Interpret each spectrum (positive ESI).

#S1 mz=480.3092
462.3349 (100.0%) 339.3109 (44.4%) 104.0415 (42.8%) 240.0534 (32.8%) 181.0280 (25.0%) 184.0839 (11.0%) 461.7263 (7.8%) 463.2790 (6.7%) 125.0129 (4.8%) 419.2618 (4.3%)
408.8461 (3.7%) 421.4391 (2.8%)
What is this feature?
Ion formula C23H47NO7P+; adduct and structure open. This scan alone may not settle the call. Much of the strong signal is not assigned to this ion. Eluted at 8.3 min.

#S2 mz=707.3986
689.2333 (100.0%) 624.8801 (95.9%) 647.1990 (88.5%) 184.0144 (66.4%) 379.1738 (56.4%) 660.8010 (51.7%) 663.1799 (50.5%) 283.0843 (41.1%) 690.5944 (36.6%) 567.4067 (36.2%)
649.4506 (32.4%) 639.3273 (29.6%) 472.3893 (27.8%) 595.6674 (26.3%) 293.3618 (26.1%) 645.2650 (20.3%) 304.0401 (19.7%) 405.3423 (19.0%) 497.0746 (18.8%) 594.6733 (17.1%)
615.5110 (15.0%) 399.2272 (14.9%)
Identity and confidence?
Tentative composition C36H60NaO12+. Another ion of the same compound would help confirm this. Eluted at 6.2 min.

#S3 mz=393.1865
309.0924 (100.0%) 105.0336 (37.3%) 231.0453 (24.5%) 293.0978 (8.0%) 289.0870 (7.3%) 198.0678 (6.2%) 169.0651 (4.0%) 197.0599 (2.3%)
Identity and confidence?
Candidate ion formulas, none certain: C25H26FO3+ 0.84. Assuming C25H26FO3+: fragment formulas: 309.0924 C19H14FO3+, 293.0978 C19H14FO2+, 289.0870 C19H13O3+, 169.0651 C12H9O+, 105.0336 C7H5O+. Eluted at 8.6 min.

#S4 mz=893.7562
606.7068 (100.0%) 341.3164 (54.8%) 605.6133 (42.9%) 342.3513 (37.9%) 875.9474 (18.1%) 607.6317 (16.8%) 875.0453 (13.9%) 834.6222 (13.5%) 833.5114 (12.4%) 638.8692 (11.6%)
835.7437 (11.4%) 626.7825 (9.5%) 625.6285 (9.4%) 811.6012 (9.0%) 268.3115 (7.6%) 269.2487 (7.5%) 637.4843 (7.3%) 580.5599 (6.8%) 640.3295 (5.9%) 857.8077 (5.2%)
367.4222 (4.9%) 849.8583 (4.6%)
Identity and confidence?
Ion formula C53H101N2O8+; adduct and structure open. Another ion of the same compound would help confirm this. Eluted at 25.9 min.

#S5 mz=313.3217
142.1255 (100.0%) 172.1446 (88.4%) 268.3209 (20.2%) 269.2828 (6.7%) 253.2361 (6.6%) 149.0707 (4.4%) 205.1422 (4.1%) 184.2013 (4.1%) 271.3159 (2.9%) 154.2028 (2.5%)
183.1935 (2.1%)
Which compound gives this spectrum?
Ion formula C19H41N2O+; adduct and structure open. This scan alone may not settle the call. Much of the strong signal is not assigned to this ion. Eluted at 6.7 min.

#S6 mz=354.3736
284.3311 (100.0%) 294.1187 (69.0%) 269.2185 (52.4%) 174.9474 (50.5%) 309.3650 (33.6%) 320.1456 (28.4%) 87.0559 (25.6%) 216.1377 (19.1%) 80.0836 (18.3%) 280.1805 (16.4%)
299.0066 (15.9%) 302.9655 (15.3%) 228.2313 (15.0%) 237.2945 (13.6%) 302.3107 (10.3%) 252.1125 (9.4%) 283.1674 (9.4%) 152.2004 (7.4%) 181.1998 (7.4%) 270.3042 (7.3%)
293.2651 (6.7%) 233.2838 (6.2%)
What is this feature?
Tentative composition C23H48NO+. Much of the strong signal is not assigned to this ion. Eluted at 15.0 min.

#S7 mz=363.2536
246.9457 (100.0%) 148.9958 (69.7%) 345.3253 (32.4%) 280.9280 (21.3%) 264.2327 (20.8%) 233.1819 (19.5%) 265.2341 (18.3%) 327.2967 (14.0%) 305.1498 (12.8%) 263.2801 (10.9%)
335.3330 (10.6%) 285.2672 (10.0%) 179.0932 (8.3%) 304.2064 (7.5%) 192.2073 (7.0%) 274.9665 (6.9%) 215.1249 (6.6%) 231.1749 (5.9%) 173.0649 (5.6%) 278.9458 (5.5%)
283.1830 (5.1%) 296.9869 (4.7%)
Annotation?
Tentative composition C22H35O4+. Much of the strong signal is not assigned to this ion. Eluted at 3.8 min.

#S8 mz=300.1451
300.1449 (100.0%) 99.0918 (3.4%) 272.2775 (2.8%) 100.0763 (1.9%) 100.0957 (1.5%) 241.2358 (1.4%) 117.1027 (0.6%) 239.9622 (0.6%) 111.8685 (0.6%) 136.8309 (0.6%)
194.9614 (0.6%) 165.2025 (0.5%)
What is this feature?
By mass alone: 117.1027 C5H13N2O+, 100.0763 C5H10NO+, 99.0918 C5H11N2+. Eluted at 5.7 min.

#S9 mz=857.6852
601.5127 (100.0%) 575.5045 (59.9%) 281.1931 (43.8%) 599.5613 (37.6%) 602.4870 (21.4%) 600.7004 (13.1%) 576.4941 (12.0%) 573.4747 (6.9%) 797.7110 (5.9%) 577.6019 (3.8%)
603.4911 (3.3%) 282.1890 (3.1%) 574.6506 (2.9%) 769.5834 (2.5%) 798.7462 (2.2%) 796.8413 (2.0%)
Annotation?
Ion formula C51H94NaO8+; adduct and structure open. This scan alone may not settle the call. Eluted at 25.9 min.

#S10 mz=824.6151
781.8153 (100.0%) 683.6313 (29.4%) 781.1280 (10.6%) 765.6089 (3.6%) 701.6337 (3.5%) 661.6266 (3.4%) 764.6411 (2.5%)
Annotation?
Ion formula C45H88NNaO8P+; adduct and structure open. This scan alone may not settle the call. Much of the strong signal is not assigned to this ion. Eluted at 24.5 min.

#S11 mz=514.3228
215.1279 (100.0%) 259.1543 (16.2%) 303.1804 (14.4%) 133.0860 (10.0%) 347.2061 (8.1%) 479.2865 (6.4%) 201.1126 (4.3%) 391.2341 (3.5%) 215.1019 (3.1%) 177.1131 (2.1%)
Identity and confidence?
Likely formula C23H44O11 ([M+NH4]+, ion C23H48NO11+). Eluted at 2.4 min.
Ranked candidates for C23H44O11 [M+NH4]+: O=C(O)CCCCCCCC(=O)OCCOCCOCCOCCOCCOCCOCCO (in silico) 15%; O=C(CCCCCCCC(=O)OCCOCCOCCOCCO)OCCOCCOCCO (in silico) 7%; not listed 78%
Peak formulas, by exact mass: 133.0860 = C6H13O3+; 201.1126 = C10H17O4+; 215.1279 = C11H19O4+; 259.1543 = C13H23O5+; 479.2865 = C23H43O10+ loss of H2O + NH3

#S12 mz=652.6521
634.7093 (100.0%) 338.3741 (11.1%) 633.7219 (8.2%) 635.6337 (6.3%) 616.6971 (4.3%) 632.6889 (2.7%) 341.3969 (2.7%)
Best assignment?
Tentative composition C42H84NO3+. The selected precursor is its M+2 isotope peak. Eluted at 25.5 min.

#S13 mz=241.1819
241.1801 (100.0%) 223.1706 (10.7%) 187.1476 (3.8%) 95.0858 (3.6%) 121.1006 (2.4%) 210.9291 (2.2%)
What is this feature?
Tentative composition C14H25O3+. Eluted at 3.4 min.
Peak formulas, by exact mass: 95.0858 = C7H11+; 121.1006 = C9H13+; 187.1476 = C14H19+ loss of 3 H2O; 223.1706 = C14H23O2+ loss of H2O; 241.1801 = C14H25O3+ (precursor)

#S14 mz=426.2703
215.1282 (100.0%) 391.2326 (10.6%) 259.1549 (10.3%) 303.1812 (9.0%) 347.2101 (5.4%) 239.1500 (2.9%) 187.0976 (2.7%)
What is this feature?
Likely formula C19H36O9 ([M+NH4]+, ion C19H40NO9+). Eluted at 2.4 min.
Ranked candidates for C19H36O9 [M+NH4]+: O=C(O)CCCCCCCC(=O)OCCOCCOCCOCCOCCO (in silico) 16%; not listed 84%
Peak formulas, by exact mass: 215.1282 = C11H19O4+; 391.2326 = C19H35O8+ loss of H2O + NH3

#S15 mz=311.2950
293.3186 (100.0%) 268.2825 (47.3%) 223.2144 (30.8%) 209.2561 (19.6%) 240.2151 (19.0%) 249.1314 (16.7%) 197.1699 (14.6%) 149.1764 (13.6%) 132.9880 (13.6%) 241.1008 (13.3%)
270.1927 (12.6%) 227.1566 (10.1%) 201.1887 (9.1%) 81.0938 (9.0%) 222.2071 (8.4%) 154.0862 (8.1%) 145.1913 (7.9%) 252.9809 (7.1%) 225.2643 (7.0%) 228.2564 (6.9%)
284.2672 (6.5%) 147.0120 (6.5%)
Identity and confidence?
Tentative composition C20H39O2+. Much of the strong signal is not assigned to this ion. Eluted at 10.8 min.

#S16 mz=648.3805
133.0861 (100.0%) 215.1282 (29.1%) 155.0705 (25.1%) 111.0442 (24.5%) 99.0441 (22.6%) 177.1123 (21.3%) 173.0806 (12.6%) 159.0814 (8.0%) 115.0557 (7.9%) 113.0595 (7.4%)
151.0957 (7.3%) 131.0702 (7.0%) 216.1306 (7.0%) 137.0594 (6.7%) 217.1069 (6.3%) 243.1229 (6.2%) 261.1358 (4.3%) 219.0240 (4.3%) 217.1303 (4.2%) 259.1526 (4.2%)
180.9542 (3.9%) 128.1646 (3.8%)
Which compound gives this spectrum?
Likely formula C28H54O15 ([M+NH4]+, ion C28H58NO15+). Eluted at 2.4 min.
Peak formulas, by exact mass: 99.0441 = C5H7O2+; 111.0442 = C6H7O2+; 113.0595 = C6H9O2+; 131.0702 = C6H11O3+; 133.0861 = C6H13O3+; 137.0594 = C8H9O2+; 155.0705 = C8H11O3+; 159.0814 = C11H11O+; 173.0806 = C8H13O4+; 177.1123 = C8H17O4+; 215.1282 = C11H19O4+; 217.1069 = C10H17O5+; 243.1229 = C12H19O5+

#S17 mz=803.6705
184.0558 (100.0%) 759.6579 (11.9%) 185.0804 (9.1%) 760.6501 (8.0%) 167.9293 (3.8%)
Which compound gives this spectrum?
Tentative composition C46H93NO7P+. The selected precursor is its M+1 isotope peak. Eluted at 24.1 min.

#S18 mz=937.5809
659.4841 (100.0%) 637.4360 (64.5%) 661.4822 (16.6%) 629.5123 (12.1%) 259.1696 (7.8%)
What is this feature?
Tentative composition C51H86O13P+. Eluted at 12.9 min.

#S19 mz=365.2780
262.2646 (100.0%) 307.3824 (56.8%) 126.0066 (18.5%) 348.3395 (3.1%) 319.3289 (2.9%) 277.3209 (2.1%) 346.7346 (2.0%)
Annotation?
Tentative composition C19H38N2NaO3+. Eluted at 4.6 min.

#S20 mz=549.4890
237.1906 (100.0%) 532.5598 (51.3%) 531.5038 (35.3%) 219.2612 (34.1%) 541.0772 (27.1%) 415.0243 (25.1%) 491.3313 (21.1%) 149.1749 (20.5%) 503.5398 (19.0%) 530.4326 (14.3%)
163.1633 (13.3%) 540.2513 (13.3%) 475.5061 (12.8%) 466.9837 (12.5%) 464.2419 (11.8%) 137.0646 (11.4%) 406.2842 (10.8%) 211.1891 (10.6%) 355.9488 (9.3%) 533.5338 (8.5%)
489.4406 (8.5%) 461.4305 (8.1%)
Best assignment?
Ion formula C35H65O4+; adduct and structure open. This scan alone may not settle the call. Much of the strong signal is not assigned to this ion. Eluted at 13.5 min.

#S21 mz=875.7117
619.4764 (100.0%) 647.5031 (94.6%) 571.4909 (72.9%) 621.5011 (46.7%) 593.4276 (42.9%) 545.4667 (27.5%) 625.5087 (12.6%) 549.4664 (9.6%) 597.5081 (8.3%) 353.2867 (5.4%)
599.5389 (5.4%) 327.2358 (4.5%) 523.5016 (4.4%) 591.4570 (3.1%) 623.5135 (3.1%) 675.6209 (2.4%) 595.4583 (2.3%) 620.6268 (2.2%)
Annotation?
Tentative composition C55H96NaO6+. Another ion of the same compound would help confirm this. Eluted at 27.2 min.

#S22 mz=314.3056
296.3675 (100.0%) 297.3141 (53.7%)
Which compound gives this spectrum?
Ion formula C19H40NO2+; adduct and structure open. Much of the strong signal is not assigned to this ion. Eluted at 9.4 min.

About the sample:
Sample origin: Homo sapiens
Acquired on: LTQ Orbitrap Velos
Preparation in this study: Bligh-Dyer chloroform/methanol/water extraction with internal standards; reverse-phase CSH C18 LC-MS/MS on Velos Orbitrap, positive mode, 34 min gradient.
This injection: time: 48 h; strain: HEK293T; material: cells; treatment: viral protein NSP1 plasmid
Dataset: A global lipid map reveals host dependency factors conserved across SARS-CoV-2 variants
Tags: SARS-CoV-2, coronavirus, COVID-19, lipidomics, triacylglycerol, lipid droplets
